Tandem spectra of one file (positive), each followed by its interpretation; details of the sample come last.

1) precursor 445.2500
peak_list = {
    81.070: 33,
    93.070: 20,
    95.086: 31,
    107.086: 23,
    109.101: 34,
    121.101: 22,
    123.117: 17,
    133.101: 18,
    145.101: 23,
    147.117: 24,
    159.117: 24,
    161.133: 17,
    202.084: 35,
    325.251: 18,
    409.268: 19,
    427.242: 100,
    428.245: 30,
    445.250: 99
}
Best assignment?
Low-mass fragments fit 161.133 C12H17+, 159.117 C12H15+, 147.117 C11H15+, 145.101 C11H13+, 133.101 C10H13+, 123.117 C9H15+, 121.101 C9H13+, 109.101 C8H13+, 107.086 C8H11+, 95.086 C7H11+, 93.070 C7H9+, 81.070 C6H9+. RT = 252 s

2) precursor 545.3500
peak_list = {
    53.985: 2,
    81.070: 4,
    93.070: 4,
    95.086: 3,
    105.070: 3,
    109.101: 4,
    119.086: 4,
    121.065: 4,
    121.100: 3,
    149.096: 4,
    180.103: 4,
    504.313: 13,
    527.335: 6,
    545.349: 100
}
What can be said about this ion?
Tentative composition C32H49O7+. This scan alone may not settle the call. Confidence 0.76. RT = 253 s.
Annotated peaks: m/z 545.349 C32H49O7+ (precursor); m/z 527.335 C32H47O6+ (H2O lost); m/z 149.096 C10H13O+; m/z 121.100 C9H13+; m/z 121.065 C8H9O+; m/z 119.086 C9H11+; m/z 109.101 C8H13+; m/z 105.070 C8H9+; m/z 95.086 C7H11+; m/z 93.070 C7H9+; m/z 81.070 C6H9+

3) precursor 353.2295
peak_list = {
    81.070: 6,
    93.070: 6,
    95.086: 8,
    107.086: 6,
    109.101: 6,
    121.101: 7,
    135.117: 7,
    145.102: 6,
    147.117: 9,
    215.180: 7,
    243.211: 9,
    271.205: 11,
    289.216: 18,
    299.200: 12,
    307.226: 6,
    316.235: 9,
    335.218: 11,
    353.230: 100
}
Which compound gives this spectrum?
Tentative formulas, best first: C18H34NaO5+ (89% of fragment height). Mass differences fit H2O to 335.218. Low-mass fragments fit 147.117 C11H15+, 145.102 C11H13+, 135.117 C10H15+, 121.101 C9H13+, 109.101 C8H13+, 107.086 C8H11+, 95.086 C7H11+, 93.070 C7H9+, 81.070 C6H9+. RT = 249 s

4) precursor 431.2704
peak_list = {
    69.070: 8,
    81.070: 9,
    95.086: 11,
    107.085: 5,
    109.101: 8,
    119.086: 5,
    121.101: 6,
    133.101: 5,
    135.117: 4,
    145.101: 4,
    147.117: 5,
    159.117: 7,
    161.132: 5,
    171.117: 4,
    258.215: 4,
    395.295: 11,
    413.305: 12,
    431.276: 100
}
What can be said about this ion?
Mass differences fit HCl to 395.295. Low-mass fragments fit 171.117 C13H15+, 161.132 C12H17+, 159.117 C12H15+, 147.117 C11H15+, 145.101 C11H13+, 135.117 C10H15+, 133.101 C10H13+, 121.101 C9H13+, 119.086 C9H11+, 109.101 C8H13+, 107.085 C8H11+, 95.086 C7H11+, 81.070 C6H9+, 69.070 C5H9+. RT = 258 s

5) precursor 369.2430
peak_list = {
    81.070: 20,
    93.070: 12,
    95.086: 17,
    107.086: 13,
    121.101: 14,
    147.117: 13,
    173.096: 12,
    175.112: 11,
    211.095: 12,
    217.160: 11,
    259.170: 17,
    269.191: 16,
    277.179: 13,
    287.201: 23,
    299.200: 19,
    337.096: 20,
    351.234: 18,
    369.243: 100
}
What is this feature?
Tentative composition C24H33O3+. This scan alone may not settle the call. Confidence 0.77. RT = 249 s.
Annotated peaks: m/z 369.243 C24H33O3+ (precursor); m/z 351.234 C24H31O2+ (H2O lost); m/z 299.200 C20H27O2+ (C4H6O lost); m/z 287.201 C19H27O2+ (C5H6O lost); m/z 277.179 C17H25O3+ (C7H8 lost); m/z 269.191 C19H25O+; m/z 259.170 C17H23O2+; m/z 217.160 C15H21O+; m/z 175.112 C12H15O+; m/z 173.096 C12H13O+; m/z 147.117 C11H15+; m/z 121.101 C9H13+; m/z 107.086 C8H11+; m/z 95.086 C7H11+; m/z 93.070 C7H9+; m/z 81.070 C6H9+

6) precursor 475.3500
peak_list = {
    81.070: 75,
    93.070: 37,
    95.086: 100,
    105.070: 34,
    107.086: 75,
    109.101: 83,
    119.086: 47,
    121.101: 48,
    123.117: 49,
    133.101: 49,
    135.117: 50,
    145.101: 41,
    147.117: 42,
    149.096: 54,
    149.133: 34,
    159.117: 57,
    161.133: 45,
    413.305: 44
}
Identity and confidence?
Tentative formulas, best first: C23H47N4O6+ (95% of fragment height); C28H47N2O4+ (100% of fragment height). Low-mass fragments fit 161.133 C12H17+, 159.117 C12H15+, 149.133 C11H17+, 147.117 C11H15+, 145.101 C11H13+, 135.117 C10H15+, 133.101 C10H13+, 123.117 C9H15+, 121.101 C9H13+, 119.086 C9H11+, 109.101 C8H13+, 107.086 C8H11+, 105.070 C8H9+, 95.086 C7H11+, 93.070 C7H9+, 81.070 C6H9+. RT = 253 s

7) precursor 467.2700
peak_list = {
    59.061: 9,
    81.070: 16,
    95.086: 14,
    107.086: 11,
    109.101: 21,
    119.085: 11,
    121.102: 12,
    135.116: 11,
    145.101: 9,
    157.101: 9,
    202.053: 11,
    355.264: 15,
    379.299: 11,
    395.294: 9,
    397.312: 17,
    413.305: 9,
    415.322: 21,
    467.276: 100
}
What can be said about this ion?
Low-mass fragments fit 157.101 C12H13+, 145.101 C11H13+, 135.116 C10H15+, 121.102 C9H13+, 119.085 C9H11+, 109.101 C8H13+, 107.086 C8H11+, 95.086 C7H11+, 81.070 C6H9+, 59.061 C2H7N2+. RT = 257 s

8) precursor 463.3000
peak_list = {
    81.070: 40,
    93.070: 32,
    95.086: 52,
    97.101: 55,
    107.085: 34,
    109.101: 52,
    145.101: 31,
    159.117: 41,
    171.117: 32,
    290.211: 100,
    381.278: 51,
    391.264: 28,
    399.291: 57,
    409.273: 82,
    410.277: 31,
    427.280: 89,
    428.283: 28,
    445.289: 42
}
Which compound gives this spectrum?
Mass differences fit H2O to 445.289, 2 H2O to 427.280. Low-mass fragments fit 171.117 C13H15+, 159.117 C12H15+, 145.101 C11H13+, 109.101 C8H13+, 107.085 C8H11+, 97.101 C7H13+, 95.086 C7H11+, 93.070 C7H9+, 81.070 C6H9+. RT = 257 s

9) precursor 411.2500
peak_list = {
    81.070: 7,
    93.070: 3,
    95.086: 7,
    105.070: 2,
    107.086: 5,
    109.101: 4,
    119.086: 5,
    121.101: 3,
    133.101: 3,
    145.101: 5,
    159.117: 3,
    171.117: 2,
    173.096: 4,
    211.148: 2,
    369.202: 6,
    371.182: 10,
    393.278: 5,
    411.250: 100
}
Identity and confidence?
Likely formula C24H36O4 ([M+Na]+, ion C24H36NaO4+). Confidence 0.75. RT = 255 s.
Annotated peaks: m/z 411.250 C24H36NaO4+ (precursor); m/z 369.202 C21H30NaO4+ (C3H6 lost); m/z 211.148 C16H19+; m/z 173.096 C12H13O+; m/z 171.117 C13H15+; m/z 159.117 C12H15+; m/z 145.101 C11H13+; m/z 133.101 C10H13+; m/z 121.101 C9H13+; m/z 119.086 C9H11+; m/z 109.101 C8H13+; m/z 107.086 C8H11+; m/z 105.070 C8H9+; m/z 95.086 C7H11+; m/z 93.070 C7H9+; m/z 81.070 C6H9+

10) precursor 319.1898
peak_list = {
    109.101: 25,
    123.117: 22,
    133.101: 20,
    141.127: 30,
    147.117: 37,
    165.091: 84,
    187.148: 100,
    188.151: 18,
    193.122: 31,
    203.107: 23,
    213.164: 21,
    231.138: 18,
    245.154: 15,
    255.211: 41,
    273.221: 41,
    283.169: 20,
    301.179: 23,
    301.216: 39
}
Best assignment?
The ion is C19H27O4+. This scan alone may not settle the call. Confidence 0.97. RT = 259 s.
Annotated peaks: m/z 301.179 C19H25O3+ (H2O lost); m/z 283.169 C19H23O2+ (2 H2O lost); m/z 245.154 C16H21O2+ (C3H6O2 lost); m/z 231.138 C15H19O2+ (C4H8O2 lost); m/z 213.164 C16H21+; m/z 203.107 C13H15O2+; m/z 193.122 C12H17O2+; m/z 187.148 C14H19+; m/z 165.091 C10H13O2+; m/z 147.117 C11H15+; m/z 141.127 C9H17O+; m/z 133.101 C10H13+; m/z 123.117 C9H15+; m/z 109.101 C8H13+

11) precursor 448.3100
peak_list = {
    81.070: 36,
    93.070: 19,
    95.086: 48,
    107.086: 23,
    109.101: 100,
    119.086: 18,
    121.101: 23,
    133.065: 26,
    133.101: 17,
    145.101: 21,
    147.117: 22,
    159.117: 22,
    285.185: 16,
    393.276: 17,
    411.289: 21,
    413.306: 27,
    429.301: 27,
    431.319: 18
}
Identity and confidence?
Low-mass fragments fit 159.117 C12H15+, 147.117 C11H15+, 145.101 C11H13+, 133.101 C10H13+, 121.101 C9H13+, 119.086 C9H11+, 109.101 C8H13+, 107.086 C8H11+, 95.086 C7H11+, 93.070 C7H9+, 81.070 C6H9+. RT = 252 s

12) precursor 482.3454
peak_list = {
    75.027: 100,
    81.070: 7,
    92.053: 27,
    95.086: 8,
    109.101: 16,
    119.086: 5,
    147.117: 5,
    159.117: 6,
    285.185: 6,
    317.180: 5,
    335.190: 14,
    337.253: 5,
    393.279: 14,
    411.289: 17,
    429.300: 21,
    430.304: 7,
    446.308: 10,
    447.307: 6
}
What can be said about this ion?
Tentative composition C27H48NO6+. Some main peaks are unassigned, so the spectrum may be mixed. RT = 252 s

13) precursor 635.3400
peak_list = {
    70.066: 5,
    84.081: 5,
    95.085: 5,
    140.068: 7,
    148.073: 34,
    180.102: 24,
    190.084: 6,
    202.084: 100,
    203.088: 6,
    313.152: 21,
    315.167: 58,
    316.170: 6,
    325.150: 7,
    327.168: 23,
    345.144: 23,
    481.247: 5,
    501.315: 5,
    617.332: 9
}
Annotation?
Tentative composition C33H48N4NaO7+. Confidence 0.69. RT = 252 s.
Annotated peaks: m/z 617.332 C33H46N4NaO6+ (H2O lost); m/z 202.084 C10H13NNaO2+; m/z 190.084 C9H13NNaO2+; m/z 180.102 C10H14NO2+; m/z 148.073 C7H11NNaO+; m/z 140.068 C5H11NNaO2+; m/z 95.085 C7H11+; m/z 84.081 C5H10N+; m/z 70.066 C4H8N+

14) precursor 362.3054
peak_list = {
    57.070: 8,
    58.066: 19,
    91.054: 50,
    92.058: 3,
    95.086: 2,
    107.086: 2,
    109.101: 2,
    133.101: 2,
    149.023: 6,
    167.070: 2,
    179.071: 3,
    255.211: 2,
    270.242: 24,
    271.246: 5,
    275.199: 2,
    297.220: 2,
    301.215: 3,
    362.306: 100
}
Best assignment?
[M]+ of C23H40NO2; probably C[N+](C)(CCCCCCCCCCCCCC(=O)O)Cc1ccccc1 or a near isomer. Class: Benzene and substituted derivatives. Confidence 0.73. RT = 261 s.
Chance of each structure for C23H40NO2 [M]+: C[N+](C)(CCCCCCCCCCCCCC(=O)O)Cc1ccccc1 (73%); other (27%)
Annotated peaks: m/z 362.306 C23H40NO2+ (precursor); m/z 270.242 C16H32NO2+ (C7H8 lost); m/z 107.086 C8H11+; m/z 95.086 C7H11+; m/z 91.054 C7H7+; m/z 58.066 C3H8N+; m/z 57.070 C4H9+

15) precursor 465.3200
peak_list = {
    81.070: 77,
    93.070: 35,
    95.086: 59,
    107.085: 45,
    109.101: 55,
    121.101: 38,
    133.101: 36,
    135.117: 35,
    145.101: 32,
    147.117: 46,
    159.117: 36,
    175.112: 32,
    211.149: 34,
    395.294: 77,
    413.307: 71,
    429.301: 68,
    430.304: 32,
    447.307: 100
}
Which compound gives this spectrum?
Tentative composition C27H45O6+. Confidence 0.78. RT = 249 s.
Annotated peaks: m/z 429.301 C27H41O4+ (2 H2O lost); m/z 211.149 C16H19+; m/z 175.112 C12H15O+; m/z 159.117 C12H15+; m/z 147.117 C11H15+; m/z 145.101 C11H13+; m/z 135.117 C10H15+; m/z 133.101 C10H13+; m/z 121.101 C9H13+; m/z 109.101 C8H13+; m/z 107.085 C8H11+; m/z 95.086 C7H11+; m/z 93.070 C7H9+; m/z 81.070 C6H9+

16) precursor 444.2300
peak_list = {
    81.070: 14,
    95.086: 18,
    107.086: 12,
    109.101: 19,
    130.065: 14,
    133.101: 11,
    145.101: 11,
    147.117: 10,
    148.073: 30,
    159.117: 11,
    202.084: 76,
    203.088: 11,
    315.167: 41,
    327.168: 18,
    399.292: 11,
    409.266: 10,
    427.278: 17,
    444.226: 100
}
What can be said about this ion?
Low-mass fragments fit 159.117 C12H15+, 147.117 C11H15+, 145.101 C11H13+, 133.101 C10H13+, 130.065 C9H8N+, 109.101 C8H13+, 107.086 C8H11+, 95.086 C7H11+, 81.070 C6H9+. Commonly read as 130.065 (indole methylene), though other structures fit. RT = 254 s

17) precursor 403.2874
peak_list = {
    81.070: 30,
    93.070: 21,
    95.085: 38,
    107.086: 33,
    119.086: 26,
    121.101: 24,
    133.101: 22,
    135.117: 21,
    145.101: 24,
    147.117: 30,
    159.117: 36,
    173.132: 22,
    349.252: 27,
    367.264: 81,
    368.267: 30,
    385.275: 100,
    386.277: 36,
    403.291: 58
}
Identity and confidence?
Tentative formulas, best first: C22H43O4S+ (85% of fragment height). Top candidate: [M+H]+ of C22H42O4S. If C22H43O4S+: fragments: 385.275 C22H41O3S+, 367.264 C22H39O2S+, 173.132 C13H17+, 159.117 C12H15+, 147.117 C11H15+, 145.101 C11H13+, 135.117 C10H15+, 133.101 C10H13+, 121.101 C9H13+, 119.086 C9H11+, 107.086 C8H11+, 95.085 C7H11+, 93.070 C7H9+, 81.070 C6H9+. Mass differences fit H2O to 385.275. RT = 249 s

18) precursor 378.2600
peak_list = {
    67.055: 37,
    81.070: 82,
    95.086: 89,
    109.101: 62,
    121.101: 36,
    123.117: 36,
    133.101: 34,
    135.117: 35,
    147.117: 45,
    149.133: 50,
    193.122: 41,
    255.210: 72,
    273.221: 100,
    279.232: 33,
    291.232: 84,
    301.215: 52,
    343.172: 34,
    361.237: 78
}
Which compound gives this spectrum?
Low-mass fragments fit 149.133 C11H17+, 147.117 C11H15+, 135.117 C10H15+, 133.101 C10H13+, 123.117 C9H15+, 121.101 C9H13+, 109.101 C8H13+, 95.086 C7H11+, 81.070 C6H9+, 67.055 C5H7+. RT = 254 s

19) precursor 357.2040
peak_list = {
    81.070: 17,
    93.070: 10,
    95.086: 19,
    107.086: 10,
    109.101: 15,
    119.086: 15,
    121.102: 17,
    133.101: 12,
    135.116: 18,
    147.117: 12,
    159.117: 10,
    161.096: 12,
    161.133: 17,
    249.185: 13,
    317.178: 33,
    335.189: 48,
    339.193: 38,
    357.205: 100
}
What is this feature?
Likely formula C20H30O4 ([M+Na]+, ion C20H30NaO4+). Confidence 0.89. RT = 250 s.
Annotated peaks: m/z 357.205 C20H30NaO4+ (precursor); m/z 339.193 C20H28NaO3+ (H2O lost); m/z 249.185 C16H25O2+; m/z 161.133 C12H17+; m/z 161.096 C11H13O+; m/z 159.117 C12H15+; m/z 147.117 C11H15+; m/z 135.116 C10H15+; m/z 133.101 C10H13+; m/z 121.102 C9H13+; m/z 119.086 C9H11+; m/z 109.101 C8H13+; m/z 107.086 C8H11+; m/z 95.086 C7H11+; m/z 93.070 C7H9+; m/z 81.070 C6H9+

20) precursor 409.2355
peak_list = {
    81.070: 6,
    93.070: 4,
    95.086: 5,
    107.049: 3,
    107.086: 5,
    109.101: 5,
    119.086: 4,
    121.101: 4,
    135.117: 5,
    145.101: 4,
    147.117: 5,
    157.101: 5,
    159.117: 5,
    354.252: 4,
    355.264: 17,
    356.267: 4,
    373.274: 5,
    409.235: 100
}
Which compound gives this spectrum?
Tentative composition C24H34NaO4+. Confidence 0.60. RT = 250 s.
Annotated peaks: m/z 409.235 C24H34NaO4+ (precursor); m/z 159.117 C12H15+; m/z 157.101 C12H13+; m/z 147.117 C11H15+; m/z 145.101 C11H13+; m/z 135.117 C10H15+; m/z 121.101 C9H13+; m/z 119.086 C9H11+; m/z 109.101 C8H13+; m/z 107.086 C8H11+; m/z 107.049 C7H7O+; m/z 95.086 C7H11+; m/z 93.070 C7H9+; m/z 81.070 C6H9+

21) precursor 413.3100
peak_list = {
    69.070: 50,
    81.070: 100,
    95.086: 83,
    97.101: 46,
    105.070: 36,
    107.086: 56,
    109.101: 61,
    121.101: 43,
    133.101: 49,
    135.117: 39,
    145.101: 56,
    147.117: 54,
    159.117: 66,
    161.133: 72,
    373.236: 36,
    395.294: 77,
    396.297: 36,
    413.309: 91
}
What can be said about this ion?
Low-mass fragments fit 161.133 C12H17+, 159.117 C12H15+, 147.117 C11H15+, 145.101 C11H13+, 135.117 C10H15+, 133.101 C10H13+, 121.101 C9H13+, 109.101 C8H13+, 107.086 C8H11+, 105.070 C8H9+, 97.101 C7H13+, 95.086 C7H11+, 81.070 C6H9+, 69.070 C5H9+. RT = 258 s

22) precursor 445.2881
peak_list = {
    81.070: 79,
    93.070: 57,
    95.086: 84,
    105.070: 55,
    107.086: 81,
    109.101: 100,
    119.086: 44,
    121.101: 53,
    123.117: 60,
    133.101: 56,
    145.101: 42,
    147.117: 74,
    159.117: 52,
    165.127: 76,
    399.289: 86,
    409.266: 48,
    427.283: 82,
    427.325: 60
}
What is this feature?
Mass differences fit 2 H2O to 409.266. Low-mass fragments fit 159.117 C12H15+, 147.117 C11H15+, 145.101 C11H13+, 133.101 C10H13+, 123.117 C9H15+, 121.101 C9H13+, 119.086 C9H11+, 109.101 C8H13+, 107.086 C8H11+, 105.070 C8H9+, 95.086 C7H11+, 93.070 C7H9+, 81.070 C6H9+. RT = 257 s

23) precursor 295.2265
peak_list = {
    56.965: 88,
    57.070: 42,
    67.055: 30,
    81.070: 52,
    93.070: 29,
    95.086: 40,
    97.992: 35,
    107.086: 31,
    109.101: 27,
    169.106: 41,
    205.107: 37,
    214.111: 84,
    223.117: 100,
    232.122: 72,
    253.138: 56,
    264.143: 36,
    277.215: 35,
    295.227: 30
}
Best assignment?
Likely formula C18H30O3 ([M+H]+, ion C18H31O3+). Some main peaks are unassigned, so the spectrum may be mixed. RT = 253 s

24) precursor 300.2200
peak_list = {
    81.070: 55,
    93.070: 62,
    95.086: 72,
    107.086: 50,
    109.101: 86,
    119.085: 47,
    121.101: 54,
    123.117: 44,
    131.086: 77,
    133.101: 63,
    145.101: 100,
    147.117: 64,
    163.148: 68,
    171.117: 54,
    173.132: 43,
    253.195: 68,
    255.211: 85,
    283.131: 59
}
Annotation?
Low-mass fragments fit 163.148 C12H19+, 123.117 C9H15+, 121.101 C9H13+, 109.101 C8H13+, 107.086 C8H11+, 95.086 C7H11+, 93.070 C7H9+, 81.070 C6H9+. RT = 251 s

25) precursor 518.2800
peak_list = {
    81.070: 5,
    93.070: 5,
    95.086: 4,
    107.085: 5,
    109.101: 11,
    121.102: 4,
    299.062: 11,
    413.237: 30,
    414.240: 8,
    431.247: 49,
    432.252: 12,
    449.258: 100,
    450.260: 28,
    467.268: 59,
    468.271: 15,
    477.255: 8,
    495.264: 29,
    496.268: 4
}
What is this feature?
Tentative composition C21H44NO13+. This spectrum alone may not be enough to confirm it. RT = 261 s

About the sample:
Sample origin: Rattus norvegicus
Instrument: Q Exactive
Material: feces
Title: ONR RatStudy
